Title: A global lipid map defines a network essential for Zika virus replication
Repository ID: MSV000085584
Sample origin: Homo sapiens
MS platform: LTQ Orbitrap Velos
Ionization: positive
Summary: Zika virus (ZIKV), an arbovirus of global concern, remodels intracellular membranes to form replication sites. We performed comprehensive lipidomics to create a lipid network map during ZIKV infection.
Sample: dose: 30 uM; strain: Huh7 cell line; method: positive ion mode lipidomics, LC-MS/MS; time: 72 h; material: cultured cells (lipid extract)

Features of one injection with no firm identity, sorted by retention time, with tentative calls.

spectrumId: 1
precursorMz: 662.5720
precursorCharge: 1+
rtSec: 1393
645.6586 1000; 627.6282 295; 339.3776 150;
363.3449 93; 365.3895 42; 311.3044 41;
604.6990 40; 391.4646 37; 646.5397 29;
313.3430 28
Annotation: The ion is C41H76NO5+. This scan alone may not settle the call. Much of the strong signal is not assigned to this ion.

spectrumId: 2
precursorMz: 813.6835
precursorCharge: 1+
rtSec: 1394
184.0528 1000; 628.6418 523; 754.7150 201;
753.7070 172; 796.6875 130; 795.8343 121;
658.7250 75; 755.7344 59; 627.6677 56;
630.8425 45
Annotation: Probably SM 42:2;O2, C47H93N2O6P, as [M+H]+. This scan alone may not settle the call.
Peak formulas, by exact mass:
- 658.7250 C46H92N+ loss of CH2NO6P
- 628.6418 C43H82NO+ loss of C4H12NO5P

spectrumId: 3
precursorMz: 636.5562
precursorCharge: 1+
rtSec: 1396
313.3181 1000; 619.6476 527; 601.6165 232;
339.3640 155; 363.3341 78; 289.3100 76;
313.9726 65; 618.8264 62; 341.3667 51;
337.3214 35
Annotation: The ion is C39H74NO5+. This scan alone may not settle the call. Much of the strong signal is not assigned to this ion.

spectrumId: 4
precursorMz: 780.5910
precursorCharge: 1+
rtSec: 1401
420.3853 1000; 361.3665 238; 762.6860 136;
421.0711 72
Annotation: A weak lead: PE 40:3, C45H84NO8P, [M+H-H2O]+.
Peak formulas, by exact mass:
- 420.3853 C27H50NO2+

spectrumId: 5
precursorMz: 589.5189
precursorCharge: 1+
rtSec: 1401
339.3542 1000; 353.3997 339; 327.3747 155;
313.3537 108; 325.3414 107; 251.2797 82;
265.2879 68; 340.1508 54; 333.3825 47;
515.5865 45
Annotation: Best ion formula, uncertain: C38H69O4+. Much of the strong signal is not assigned to this ion.

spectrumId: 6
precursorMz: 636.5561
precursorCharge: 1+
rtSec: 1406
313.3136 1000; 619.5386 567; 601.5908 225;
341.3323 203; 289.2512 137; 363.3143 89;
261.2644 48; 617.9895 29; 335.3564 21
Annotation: Best ion formula, uncertain: C39H74NO5+. Much of the strong signal is not assigned to this ion.

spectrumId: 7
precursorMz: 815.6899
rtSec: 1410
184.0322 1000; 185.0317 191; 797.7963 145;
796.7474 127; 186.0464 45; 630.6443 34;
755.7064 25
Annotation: A weak lead: SM 42:2;O2, C47H93N2O6P, [M+H]+. The selected precursor is its M+2 isotope peak.

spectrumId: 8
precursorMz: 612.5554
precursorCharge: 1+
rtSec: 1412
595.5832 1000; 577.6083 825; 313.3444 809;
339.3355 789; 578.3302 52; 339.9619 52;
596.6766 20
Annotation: The ion is C37H74NO5+. This scan alone may not settle the call. Much of the strong signal is not assigned to this ion.

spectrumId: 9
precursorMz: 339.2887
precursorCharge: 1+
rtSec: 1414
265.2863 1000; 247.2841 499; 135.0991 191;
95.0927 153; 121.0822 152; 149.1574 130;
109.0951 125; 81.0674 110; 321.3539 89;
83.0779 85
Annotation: The ion is C21H39O3+. This scan alone may not settle the call. Much of the strong signal is not assigned to this ion.

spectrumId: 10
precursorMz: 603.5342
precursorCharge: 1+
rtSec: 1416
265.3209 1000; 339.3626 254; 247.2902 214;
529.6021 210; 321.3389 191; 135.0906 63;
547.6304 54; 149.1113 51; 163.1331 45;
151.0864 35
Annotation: The ion is C39H71O4+. This scan alone may not settle the call. Much of the strong signal is not assigned to this ion.

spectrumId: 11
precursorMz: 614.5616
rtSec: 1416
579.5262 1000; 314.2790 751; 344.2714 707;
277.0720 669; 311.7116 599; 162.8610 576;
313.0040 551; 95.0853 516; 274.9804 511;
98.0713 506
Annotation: Best ion formula, uncertain: C37H74NO5+. The selected precursor is its M+2 isotope peak.

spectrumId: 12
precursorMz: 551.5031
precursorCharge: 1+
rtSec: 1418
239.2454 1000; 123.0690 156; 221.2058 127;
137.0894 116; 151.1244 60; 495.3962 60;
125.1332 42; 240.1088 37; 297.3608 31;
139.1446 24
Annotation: The ion is C35H67O4+. This scan alone may not settle the call. Much of the strong signal is not assigned to this ion.

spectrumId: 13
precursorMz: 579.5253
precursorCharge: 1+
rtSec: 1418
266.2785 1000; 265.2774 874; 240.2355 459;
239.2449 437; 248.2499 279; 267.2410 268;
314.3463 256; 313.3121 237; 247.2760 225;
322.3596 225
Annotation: Best ion formula, uncertain: C37H69O4+. The selected precursor is its M+2 isotope peak.

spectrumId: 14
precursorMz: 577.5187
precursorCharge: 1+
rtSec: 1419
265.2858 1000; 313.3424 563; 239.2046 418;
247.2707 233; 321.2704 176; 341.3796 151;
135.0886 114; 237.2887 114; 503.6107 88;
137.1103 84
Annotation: Best ion formula, uncertain: C37H69O4+. Much of the strong signal is not assigned to this ion.

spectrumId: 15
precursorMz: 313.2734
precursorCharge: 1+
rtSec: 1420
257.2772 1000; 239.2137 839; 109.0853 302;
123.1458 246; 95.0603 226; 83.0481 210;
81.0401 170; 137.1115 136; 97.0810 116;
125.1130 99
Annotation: Best ion formula, uncertain: C19H37O3+. This scan alone may not settle the call. Much of the strong signal is not assigned to this ion.

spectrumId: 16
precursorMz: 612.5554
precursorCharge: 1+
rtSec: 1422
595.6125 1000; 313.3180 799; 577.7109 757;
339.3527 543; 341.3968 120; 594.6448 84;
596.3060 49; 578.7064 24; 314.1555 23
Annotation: Best ion formula, uncertain: C37H74NO5+. Much of the strong signal is not assigned to this ion.

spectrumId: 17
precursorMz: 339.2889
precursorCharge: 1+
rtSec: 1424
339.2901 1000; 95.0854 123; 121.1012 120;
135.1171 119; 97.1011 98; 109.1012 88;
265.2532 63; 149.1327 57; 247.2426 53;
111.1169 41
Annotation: Ion C21H39O3+, likely [M+H-H2O]+ of C21H40O4; structure open.
Peak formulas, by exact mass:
- 339.2901 C21H39O3+ precursor
- 265.2532 C18H33O+ loss of C3H6O2
- 247.2426 C18H31+ loss of C3H8O3
- 149.1327 C11H17+ loss of C10H22O3
- 135.1171 C10H15+
- 121.1012 C9H13+
- 111.1169 C8H15+
- 109.1012 C8H13+
- 97.1011 C7H13+
- 95.0854 C7H11+

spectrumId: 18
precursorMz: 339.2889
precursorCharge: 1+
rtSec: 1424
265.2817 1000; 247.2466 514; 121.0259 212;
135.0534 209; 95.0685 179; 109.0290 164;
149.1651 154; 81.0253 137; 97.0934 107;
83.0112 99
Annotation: The ion is C21H39O3+. This scan alone may not settle the call. Much of the strong signal is not assigned to this ion.

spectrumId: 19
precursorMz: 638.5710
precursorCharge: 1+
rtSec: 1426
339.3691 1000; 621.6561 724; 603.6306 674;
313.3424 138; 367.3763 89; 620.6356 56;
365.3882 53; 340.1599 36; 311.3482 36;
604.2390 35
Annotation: Likely inorganic or metal-containing ion.

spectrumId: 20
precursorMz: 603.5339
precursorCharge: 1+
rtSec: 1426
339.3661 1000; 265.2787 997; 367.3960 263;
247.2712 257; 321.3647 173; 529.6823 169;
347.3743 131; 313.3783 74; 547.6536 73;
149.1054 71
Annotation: Best ion formula, uncertain: C39H71O4+. This scan alone may not settle the call. Much of the strong signal is not assigned to this ion.

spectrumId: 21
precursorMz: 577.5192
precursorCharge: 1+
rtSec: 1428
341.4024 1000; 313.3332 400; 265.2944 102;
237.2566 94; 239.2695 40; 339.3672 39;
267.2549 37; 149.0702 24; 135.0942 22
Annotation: The ion is C37H69O4+. This scan alone may not settle the call. Much of the strong signal is not assigned to this ion.

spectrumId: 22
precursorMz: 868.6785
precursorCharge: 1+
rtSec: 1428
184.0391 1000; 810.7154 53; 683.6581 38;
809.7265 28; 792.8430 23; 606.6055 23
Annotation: Best ion formula, uncertain: C50H95NO8P+.
Peak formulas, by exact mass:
- 184.0391 C11H6NO2+

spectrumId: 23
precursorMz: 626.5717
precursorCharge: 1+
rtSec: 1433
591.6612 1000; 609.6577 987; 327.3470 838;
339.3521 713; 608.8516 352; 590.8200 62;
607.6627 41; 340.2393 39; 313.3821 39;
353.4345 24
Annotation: Best ion formula, uncertain: C38H76NO5+. This scan alone may not settle the call. Much of the strong signal is not assigned to this ion.

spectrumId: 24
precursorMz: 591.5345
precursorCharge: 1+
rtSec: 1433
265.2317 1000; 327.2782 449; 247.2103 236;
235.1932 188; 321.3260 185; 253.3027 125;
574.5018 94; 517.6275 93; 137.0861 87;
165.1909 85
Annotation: The ion is C38H71O4+. This scan alone may not settle the call. Much of the strong signal is not assigned to this ion.

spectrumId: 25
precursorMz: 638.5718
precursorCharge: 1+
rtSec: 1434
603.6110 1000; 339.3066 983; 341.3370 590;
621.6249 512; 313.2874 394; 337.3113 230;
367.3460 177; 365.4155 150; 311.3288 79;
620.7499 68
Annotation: The ion is C39H76NO5+. This scan alone may not settle the call. Much of the strong signal is not assigned to this ion.

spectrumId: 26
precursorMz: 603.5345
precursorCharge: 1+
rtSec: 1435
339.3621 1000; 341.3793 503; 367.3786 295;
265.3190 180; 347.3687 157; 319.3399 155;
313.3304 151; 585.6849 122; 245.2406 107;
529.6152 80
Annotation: Best ion formula, uncertain: C39H71O4+.
Peak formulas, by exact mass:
- 347.3687 C25H47+
- 341.3793 C23H49O+
- 339.3621 C23H47O+

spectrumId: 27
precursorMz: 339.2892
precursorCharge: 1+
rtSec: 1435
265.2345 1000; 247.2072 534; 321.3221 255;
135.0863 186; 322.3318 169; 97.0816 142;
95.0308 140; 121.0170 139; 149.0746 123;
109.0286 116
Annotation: The ion is C21H39O3+. This scan alone may not settle the call. Much of the strong signal is not assigned to this ion.

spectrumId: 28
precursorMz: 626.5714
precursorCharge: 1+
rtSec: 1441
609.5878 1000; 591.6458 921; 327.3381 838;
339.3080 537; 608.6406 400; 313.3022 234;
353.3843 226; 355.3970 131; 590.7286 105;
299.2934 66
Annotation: Best ion formula, uncertain: C38H76NO5+. This scan alone may not settle the call. Much of the strong signal is not assigned to this ion.

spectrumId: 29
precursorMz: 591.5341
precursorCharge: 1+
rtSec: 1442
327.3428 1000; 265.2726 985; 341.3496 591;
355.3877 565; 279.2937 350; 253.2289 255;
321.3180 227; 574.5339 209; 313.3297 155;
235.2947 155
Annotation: The ion is C38H71O4+. This scan alone may not settle the call. Much of the strong signal is not assigned to this ion.

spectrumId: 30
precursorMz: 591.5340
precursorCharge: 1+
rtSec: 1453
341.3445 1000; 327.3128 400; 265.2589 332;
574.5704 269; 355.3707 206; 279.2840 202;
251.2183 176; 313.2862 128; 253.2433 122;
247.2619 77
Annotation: Best ion formula, uncertain: C38H71O4+.

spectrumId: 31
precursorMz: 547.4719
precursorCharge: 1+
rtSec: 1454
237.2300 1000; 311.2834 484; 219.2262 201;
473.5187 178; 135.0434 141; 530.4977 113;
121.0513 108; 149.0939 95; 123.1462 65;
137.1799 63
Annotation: The ion is C35H63O4+. This scan alone may not settle the call. Much of the strong signal is not assigned to this ion.

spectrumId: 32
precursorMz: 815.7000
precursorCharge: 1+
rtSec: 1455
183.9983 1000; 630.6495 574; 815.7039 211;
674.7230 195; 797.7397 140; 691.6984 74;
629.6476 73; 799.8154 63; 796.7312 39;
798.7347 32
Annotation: Best ion formula, uncertain: C47H96N2O6P+.

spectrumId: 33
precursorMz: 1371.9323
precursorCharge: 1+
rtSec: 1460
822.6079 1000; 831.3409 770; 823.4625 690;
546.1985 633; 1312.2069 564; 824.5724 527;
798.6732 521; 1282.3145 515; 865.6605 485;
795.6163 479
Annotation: Best ion formula, uncertain: C75H137O17P2+. This ion alone may not settle the call.

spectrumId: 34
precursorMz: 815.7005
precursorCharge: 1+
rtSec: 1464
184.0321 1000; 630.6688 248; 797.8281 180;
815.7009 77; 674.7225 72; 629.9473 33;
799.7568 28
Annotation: A weak lead: SM 42:1;O2, C47H95N2O6P, [M+H]+. This scan alone may not settle the call.
